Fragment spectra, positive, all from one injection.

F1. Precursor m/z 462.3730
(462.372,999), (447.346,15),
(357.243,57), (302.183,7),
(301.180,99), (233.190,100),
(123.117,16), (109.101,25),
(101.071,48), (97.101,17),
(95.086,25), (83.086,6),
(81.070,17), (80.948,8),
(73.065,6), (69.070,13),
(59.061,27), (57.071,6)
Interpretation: Low-mass fragments fit 123.117 C9H15+, 109.101 C8H13+, 101.071 C4H9N2O+, 97.101 C7H13+, 95.086 C7H11+, 83.086 C6H11+, 81.070 C6H9+, 69.070 C5H9+, 59.061 C2H7N2+, 57.071 C4H9+. No formula scored well. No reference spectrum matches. RT 5.0 min.

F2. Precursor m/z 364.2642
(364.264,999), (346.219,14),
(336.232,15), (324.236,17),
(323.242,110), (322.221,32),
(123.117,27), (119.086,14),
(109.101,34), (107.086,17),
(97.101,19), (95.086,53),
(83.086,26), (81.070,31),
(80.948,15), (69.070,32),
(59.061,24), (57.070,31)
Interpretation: Precursor loses C2H4 to 336.232. Low-mass fragments fit 123.117 C9H15+, 119.086 C9H11+, 109.101 C8H13+, 107.086 C8H11+, 97.101 C7H13+, 95.086 C7H11+, 83.086 C6H11+, 81.070 C6H9+, 69.070 C5H9+, 59.061 C2H7N2+, 57.070 C4H9+. No formula scored well. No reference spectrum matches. RT 5.0 min.

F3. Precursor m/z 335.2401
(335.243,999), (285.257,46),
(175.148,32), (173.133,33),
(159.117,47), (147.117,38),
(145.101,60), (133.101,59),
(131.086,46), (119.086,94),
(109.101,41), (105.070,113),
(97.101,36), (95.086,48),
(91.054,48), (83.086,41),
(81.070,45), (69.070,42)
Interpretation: Candidate ion formulas, none certain: C21H35OS+ (100% of fragment height). If C21H35OS+: assigned ions: 285.257 C21H33+, 175.148 C13H19+, 173.133 C13H17+, 159.117 C12H15+, 147.117 C11H15+, 145.101 C11H13+, 133.101 C10H13+, 131.086 C10H11+, 119.086 C9H11+, 109.101 C8H13+, 105.070 C8H9+, 97.101 C7H13+, 95.086 C7H11+, 91.054 C7H7+, 83.086 C6H11+, 81.070 C6H9+, 69.070 C5H9+. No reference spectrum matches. RT 5.0 min.

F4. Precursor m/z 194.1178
(194.118,999) = C11H16NO2+ (precursor), (136.048,23),
(135.044,544) = C8H7O2+ (loss of C3H9N), (111.968,18),
(107.049,24) = C7H7O+ (loss of C4H9NO), (89.060,16),
(58.066,181) = C3H8N+
Interpretation: C11H16NO2+; most likely C11H16NO2 as [M]+. No structure assigned. RT 5.0 min.
Ranked candidates for C11H16NO2 [M]+: (4-carboxyphenyl)methyl-trimethylazanium, C[N+](C)(C)Cc1ccc(C(=O)O)cc1 0.57 | (3-carboxyphenyl)methyl-trimethylazanium, C[N+](C)(C)Cc1cccc(C(=O)O)c1 0.06 | something else 0.37

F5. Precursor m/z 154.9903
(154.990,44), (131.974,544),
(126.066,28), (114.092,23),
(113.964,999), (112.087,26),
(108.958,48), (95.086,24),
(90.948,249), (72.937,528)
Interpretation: Reads as inorganic or metal-containing ion. RT 5.0 min.

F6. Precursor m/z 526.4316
(509.405,61) = C27H57O8+ (loss of NH3), (447.347,34),
(327.201,201) = C14H31O8+, (283.175,29),
(239.149,34), (221.139,29),
(183.211,32), (177.112,171),
(133.086,646), (117.091,24),
(99.117,32), (89.060,999),
(87.044,35), (85.101,171) = C6H13+,
(73.065,30), (73.029,34),
(71.086,265) = C5H11+, (57.070,276) = C4H9+
Interpretation: Tentatively CCCCCCCCCCCCCOCCOCCOCCOCCOCCOCCOCCO or a related isomer (C27H56O8, [M+NH4]+). Class: Organooxygen compounds. RT 5.0 min.
Ranked candidates for C27H56O8 [M+NH4]+: CCCCCCCCCCCCCOCCOCCOCCOCCOCCOCCOCCO 0.70 | CC(C)CCCCCCCCCCOCCOCCOCCOCCOCCOCCOCCO 0.04 | something else 0.26

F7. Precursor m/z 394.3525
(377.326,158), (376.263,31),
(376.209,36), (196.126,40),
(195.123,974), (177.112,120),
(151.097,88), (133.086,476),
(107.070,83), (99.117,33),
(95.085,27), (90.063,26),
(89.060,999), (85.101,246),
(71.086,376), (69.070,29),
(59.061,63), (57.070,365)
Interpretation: Precursor loses NH3 to 377.326. Low-mass fragments fit 107.070 C4H11O3+, 89.060 C4H9O2+, 85.101 C6H13+, 71.086 C5H11+, 59.061 C2H7N2+, 57.070 C4H9+. Commonly read as 89.060 (polyethylene glycol unit), though other structures fit. No formula scored well. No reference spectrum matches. RT 5.0 min.

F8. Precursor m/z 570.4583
(553.433,31), (447.348,34),
(371.228,128) = C16H35O9+, (327.201,28),
(283.175,29), (221.139,33),
(183.211,30), (177.112,195) = C8H17O4+,
(133.086,609) = C6H13O3+, (117.091,36),
(99.117,28), (90.063,23),
(89.060,999) = C4H9O2+, (87.044,55) = C4H7O2+,
(85.101,140) = C6H13+, (73.065,33),
(71.086,223) = C5H11+, (57.070,222) = C4H9+
Interpretation: Tentatively CCCCCCCCCCCCCOCCOCCOCCOCCOCCOCCOCCOCCO or a related isomer (C29H60O9, [M+NH4]+). Class: Organooxygen compounds. RT 5.0 min.
Ranked candidates for C29H60O9 [M+NH4]+: CCCCCCCCCCCCCOCCOCCOCCOCCOCCOCCOCCOCCO 0.41 | CC(C)CCCCCCCCCCOCCOCCOCCOCCOCCOCCOCCOCCO 0.10 | something else 0.49

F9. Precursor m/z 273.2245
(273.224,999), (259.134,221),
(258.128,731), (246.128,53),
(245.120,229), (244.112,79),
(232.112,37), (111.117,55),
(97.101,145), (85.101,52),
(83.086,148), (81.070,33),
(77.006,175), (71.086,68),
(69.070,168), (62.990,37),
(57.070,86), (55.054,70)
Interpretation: Low-mass fragments fit 111.117 C8H15+, 97.101 C7H13+, 85.101 C6H13+, 83.086 C6H11+, 71.086 C5H11+, 69.070 C5H9+, 57.070 C4H9+, 55.054 C4H7+. No formula scored well. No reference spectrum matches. RT 5.0 min.

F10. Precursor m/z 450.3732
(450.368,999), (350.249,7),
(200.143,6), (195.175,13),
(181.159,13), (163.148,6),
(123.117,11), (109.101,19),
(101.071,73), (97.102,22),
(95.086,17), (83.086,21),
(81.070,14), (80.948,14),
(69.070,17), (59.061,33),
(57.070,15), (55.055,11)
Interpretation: Low-mass fragments fit 163.148 C12H19+, 123.117 C9H15+, 109.101 C8H13+, 101.071 C4H9N2O+, 97.102 C7H13+, 95.086 C7H11+, 83.086 C6H11+, 81.070 C6H9+, 69.070 C5H9+, 59.061 C2H7N2+, 57.070 C4H9+, 55.055 C4H7+. No formula scored well. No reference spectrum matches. RT 5.1 min.

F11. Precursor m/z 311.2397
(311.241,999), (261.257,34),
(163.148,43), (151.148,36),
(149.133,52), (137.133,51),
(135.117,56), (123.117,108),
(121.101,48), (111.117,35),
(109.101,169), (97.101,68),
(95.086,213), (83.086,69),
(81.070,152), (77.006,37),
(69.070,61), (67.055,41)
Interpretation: Low-mass fragments fit 163.148 C12H19+, 151.148 C11H19+, 149.133 C11H17+, 137.133 C10H17+, 135.117 C10H15+, 123.117 C9H15+, 121.101 C9H13+, 111.117 C8H15+, 109.101 C8H13+, 97.101 C7H13+, 95.086 C7H11+, 83.086 C6H11+, 81.070 C6H9+, 69.070 C5H9+, 67.055 C5H7+. Candidate ion formulas, none certain: C19H35OS+ (100% of fragment height). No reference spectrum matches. RT 5.1 min.

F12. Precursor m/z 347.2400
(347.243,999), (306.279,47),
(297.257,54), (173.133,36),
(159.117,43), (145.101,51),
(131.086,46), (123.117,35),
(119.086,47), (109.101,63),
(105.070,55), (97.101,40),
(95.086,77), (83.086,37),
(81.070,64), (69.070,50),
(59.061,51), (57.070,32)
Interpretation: Candidate ion formulas, none certain: C22H35OS+ (90% of fragment height). If C22H35OS+: peaks explained: 297.257 C22H33+, 173.133 C13H17+, 159.117 C12H15+, 145.101 C11H13+, 131.086 C10H11+, 123.117 C9H15+, 119.086 C9H11+, 109.101 C8H13+, 105.070 C8H9+, 97.101 C7H13+, 95.086 C7H11+, 83.086 C6H11+, 81.070 C6H9+, 69.070 C5H9+, 57.070 C4H9+. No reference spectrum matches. RT 5.1 min.

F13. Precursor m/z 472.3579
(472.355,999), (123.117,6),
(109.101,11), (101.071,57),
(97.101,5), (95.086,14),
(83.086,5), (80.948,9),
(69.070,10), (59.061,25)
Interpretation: Low-mass fragments fit 123.117 C9H15+, 109.101 C8H13+, 101.071 C4H9N2O+, 97.101 C7H13+, 95.086 C7H11+, 83.086 C6H11+, 69.070 C5H9+, 59.061 C2H7N2+. No formula scored well. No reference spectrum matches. RT 5.1 min.

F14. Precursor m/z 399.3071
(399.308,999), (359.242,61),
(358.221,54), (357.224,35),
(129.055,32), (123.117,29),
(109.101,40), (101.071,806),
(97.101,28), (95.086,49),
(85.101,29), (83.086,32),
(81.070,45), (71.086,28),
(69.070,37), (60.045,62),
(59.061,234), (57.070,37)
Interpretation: Composition C21H44NaO5+; not identified further. This ion alone may not settle the call. RT 5.1 min.

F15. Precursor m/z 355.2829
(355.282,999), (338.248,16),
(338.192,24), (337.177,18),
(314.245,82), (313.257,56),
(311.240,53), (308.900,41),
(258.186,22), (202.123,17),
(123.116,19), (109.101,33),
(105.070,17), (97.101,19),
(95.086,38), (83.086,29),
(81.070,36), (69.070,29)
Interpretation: Low-mass fragments fit 123.116 C9H15+, 109.101 C8H13+, 105.070 C8H9+, 97.101 C7H13+, 95.086 C7H11+, 83.086 C6H11+, 81.070 C6H9+, 69.070 C5H9+. No formula scored well. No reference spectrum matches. RT 5.1 min.

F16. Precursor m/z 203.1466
(203.146,999) = C11H23OS+ (precursor), (189.115,61),
(188.143,44), (186.128,48),
(111.968,45), (111.117,67) = C8H15+ (loss of C3H8OS),
(97.101,272) = C7H13+, (95.086,76) = C7H11+,
(91.021,58) = C3H7OS+, (85.101,43) = C6H13+,
(83.086,185) = C6H11+, (81.070,56) = C6H9+,
(77.006,225) = C2H5OS+, (71.086,101) = C5H11+,
(69.070,226) = C5H9+, (62.990,73) = CH3OS+,
(57.070,85) = C4H9+, (55.055,111) = C4H7+
Interpretation: C11H23OS+; most likely C11H22OS as [M+H]+. No structure assigned. RT 5.1 min.

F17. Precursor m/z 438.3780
(421.352,78) = C23H49O6+ (loss of NH3), (240.153,29),
(239.149,581) = C10H23O6+, (195.123,45) = C8H19O5+,
(177.112,133), (151.097,59) = C6H15O4+,
(133.086,667), (107.070,32),
(101.071,117), (90.063,24),
(89.060,999), (85.101,112) = C6H13+,
(80.948,20), (71.086,188) = C5H11+,
(69.070,21), (59.061,40),
(57.070,177) = C4H9+
Interpretation: C23H52NO6+; most likely C23H48O6 as [M+NH4]+. No structure assigned. Class: Organooxygen compounds. RT 5.1 min.
Ranked candidates for C23H48O6 [M+NH4]+: 2-[2-[2-[2-(2-tridecoxyethoxy)ethoxy]ethoxy]ethoxy]ethanol, CCCCCCCCCCCCCOCCOCCOCCOCCOCCO 0.13 | CCCCCCCCCCCC(C)OCCOCCOCCOCCOCCO (in silico) 0.08 | CCCCCCCC(CCCCC)OCCOCCOCCOCCOCCO 0.03 | something else 0.76

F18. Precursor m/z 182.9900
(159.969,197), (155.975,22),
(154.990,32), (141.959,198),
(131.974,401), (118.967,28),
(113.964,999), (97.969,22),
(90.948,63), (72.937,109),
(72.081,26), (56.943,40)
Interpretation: Reads as inorganic or metal-containing ion. RT 5.1 min.

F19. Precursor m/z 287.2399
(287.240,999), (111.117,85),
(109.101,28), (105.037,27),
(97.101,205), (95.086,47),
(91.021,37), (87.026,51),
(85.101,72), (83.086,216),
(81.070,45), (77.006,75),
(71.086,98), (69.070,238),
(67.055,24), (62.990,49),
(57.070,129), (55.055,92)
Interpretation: Low-mass fragments fit 111.117 C8H15+, 97.101 C7H13+, 85.101 C6H13+, 83.086 C6H11+, 81.070 C6H9+, 71.086 C5H11+, 69.070 C5H9+, 67.055 C5H7+, 57.070 C4H9+, 55.055 C4H7+. Candidate ion formulas, none certain: C17H35OS+ (100% of fragment height). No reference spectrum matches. RT 5.1 min.

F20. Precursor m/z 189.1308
(189.132,999) = C10H21OS+ (precursor), (175.100,36),
(174.128,72), (148.088,35),
(107.061,44), (105.037,38) = C4H9OS+ (loss of C6H12),
(97.101,155) = C7H13+ (loss of C3H8OS), (95.086,56) = C7H11+ (loss of C3H10OS),
(91.021,83) = C3H7OS+ (loss of C7H14), (83.086,304) = C6H11+,
(81.070,75) = C6H9+, (77.006,220) = C2H5OS+,
(73.029,53), (71.086,67) = C5H11+,
(69.070,218) = C5H9+, (62.990,73) = CH3OS+,
(57.070,108) = C4H9+, (55.055,121) = C4H7+
Interpretation: C10H21OS+; most likely C10H20OS as [M+H]+. No structure assigned. RT 5.1 min.

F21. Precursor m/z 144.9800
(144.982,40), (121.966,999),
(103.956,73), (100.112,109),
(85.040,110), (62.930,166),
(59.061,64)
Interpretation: Reads as inorganic or metal-containing ion. This scan alone may not settle the call. RT 5.2 min.

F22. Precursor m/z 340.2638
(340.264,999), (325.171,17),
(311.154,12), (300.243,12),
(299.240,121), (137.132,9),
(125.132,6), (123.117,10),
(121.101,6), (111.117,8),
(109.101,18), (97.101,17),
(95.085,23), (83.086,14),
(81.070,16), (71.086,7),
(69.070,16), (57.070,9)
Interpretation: Ion formula probably C23H34NO+. This ion alone may not settle the call. RT 5.2 min.

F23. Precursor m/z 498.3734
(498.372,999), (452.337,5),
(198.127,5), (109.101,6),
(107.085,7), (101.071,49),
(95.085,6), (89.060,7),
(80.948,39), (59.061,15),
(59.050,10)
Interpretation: Low-mass fragments fit 109.101 C8H13+, 107.085 C8H11+, 101.071 C4H9N2O+, 95.085 C7H11+, 89.060 C4H9O2+, 59.061 C2H7N2+, 59.050 C3H7O+. No formula scored well. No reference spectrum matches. RT 5.2 min.

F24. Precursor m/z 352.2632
(352.264,999) = C24H34NO+ (precursor), (335.295,20),
(311.240,77), (147.117,16) = C11H15+,
(137.133,16) = C10H17+, (133.101,25) = C10H13+,
(123.117,27) = C9H15+, (121.101,14) = C9H13+,
(119.086,31) = C9H11+, (109.101,35) = C8H13+,
(105.070,25) = C8H9+, (97.101,16) = C7H13+,
(95.086,56) = C7H11+, (83.086,22) = C6H11+,
(81.070,41) = C6H9+, (69.070,23) = C5H9+,
(67.055,18) = C5H7+, (57.071,17) = C4H9+
Interpretation: Ion formula probably C24H34NO+. This ion alone may not settle the call. RT 5.2 min.

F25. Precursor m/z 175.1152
(175.115,999) = C9H19OS+ (precursor), (169.949,32),
(160.112,28), (151.938,340),
(133.928,103), (105.037,28) = C4H9OS+ (loss of C5H10),
(97.101,64) = C7H13+ (loss of C2H6OS), (93.037,23) = C3H9OS+ (loss of C6H10),
(92.900,82), (91.021,67) = C3H7OS+ (loss of C6H12),
(83.086,192) = C6H11+ (loss of C3H8OS), (81.070,57) = C6H9+ (loss of C3H10OS),
(77.006,246) = C2H5OS+ (loss of C7H14), (71.086,32) = C5H11+,
(69.070,437) = C5H9+, (62.990,89) = CH3OS+,
(57.070,94) = C4H9+, (55.055,78) = C4H7+
Interpretation: Ion formula probably C9H19OS+. RT 5.2 min.
Ranked candidates for C9H18OS [M+H]+: CCCCCCCCC=S=O (in silico) 0.13 | something else 0.87

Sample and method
Source given for the study: environmental samples
Acquired on: Q Exactive
Preparation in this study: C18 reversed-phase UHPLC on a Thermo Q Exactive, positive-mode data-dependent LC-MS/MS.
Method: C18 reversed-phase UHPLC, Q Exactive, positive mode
Title: EMP 500 Metabolomics
Repository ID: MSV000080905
